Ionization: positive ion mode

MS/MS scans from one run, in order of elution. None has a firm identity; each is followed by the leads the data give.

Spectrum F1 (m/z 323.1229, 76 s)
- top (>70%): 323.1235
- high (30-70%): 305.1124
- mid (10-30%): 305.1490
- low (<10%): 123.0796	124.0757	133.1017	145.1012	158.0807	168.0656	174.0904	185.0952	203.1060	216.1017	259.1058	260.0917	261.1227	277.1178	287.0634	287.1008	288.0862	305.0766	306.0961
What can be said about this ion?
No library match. Formula: undetermined. Fragments with one fitting formula: 168.0656 C8H10NO3+, 124.0757 C7H10NO+.

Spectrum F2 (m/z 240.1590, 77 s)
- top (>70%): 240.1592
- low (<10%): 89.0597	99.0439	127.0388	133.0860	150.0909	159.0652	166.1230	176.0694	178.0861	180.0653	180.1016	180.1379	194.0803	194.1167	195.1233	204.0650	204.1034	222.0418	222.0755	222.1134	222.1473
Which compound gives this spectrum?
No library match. Formula: undetermined. Fragments with one fitting formula: 166.1230 C10H16NO+, 127.0388 C6H7O3+, 99.0439 C5H7O2+, 89.0597 C4H9O2+.

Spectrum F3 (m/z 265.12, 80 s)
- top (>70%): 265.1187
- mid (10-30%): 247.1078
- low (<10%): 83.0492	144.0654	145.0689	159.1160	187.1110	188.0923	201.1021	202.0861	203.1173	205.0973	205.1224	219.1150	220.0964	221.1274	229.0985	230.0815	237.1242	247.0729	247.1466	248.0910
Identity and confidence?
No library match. Formula: undetermined. Fragments with one fitting formula: 159.1160 C12H15+, 144.0654 C6H10NO3+, 83.0492 C5H7O+.

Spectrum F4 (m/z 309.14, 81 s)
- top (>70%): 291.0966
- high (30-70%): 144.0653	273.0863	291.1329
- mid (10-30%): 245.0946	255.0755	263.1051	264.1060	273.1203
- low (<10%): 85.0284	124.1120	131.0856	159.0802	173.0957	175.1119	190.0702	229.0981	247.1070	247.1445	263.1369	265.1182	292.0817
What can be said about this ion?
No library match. Formula: undetermined. Fragments with one fitting formula: 144.0653 C6H10NO3+, 124.1120 C8H14N+, 85.0284 C4H5O2+.

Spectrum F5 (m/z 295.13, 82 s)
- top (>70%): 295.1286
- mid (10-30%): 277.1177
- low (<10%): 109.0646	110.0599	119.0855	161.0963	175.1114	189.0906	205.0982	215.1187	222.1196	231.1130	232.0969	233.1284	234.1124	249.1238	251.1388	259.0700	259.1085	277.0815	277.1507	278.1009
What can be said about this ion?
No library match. Formula: undetermined. Fragments with one fitting formula: 119.0855 C9H11+, 110.0599 C6H8NO+, 109.0646 C7H9O+.

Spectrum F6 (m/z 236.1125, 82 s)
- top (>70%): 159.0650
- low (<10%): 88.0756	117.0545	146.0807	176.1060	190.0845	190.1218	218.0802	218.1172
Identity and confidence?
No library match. Formula: undetermined.

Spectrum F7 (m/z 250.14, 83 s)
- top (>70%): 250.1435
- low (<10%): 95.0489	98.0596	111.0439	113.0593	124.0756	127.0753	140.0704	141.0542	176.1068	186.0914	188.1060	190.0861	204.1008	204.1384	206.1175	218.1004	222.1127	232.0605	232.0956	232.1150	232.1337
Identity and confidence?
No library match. Formula: undetermined. Fragments with one fitting formula: 140.0704 C7H10NO2+, 127.0753 C7H11O2+, 124.0756 C7H10NO+, 111.0439 C6H7O2+, 95.0489 C6H7O+.

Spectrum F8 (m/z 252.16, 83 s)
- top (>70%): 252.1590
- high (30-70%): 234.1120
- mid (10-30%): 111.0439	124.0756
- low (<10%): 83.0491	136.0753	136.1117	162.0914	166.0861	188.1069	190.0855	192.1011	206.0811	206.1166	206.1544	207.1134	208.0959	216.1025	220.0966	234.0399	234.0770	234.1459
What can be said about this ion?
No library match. Formula: undetermined. Fragments with one fitting formula: 124.0756 C7H10NO+, 111.0439 C6H7O2+, 83.0491 C5H7O+.
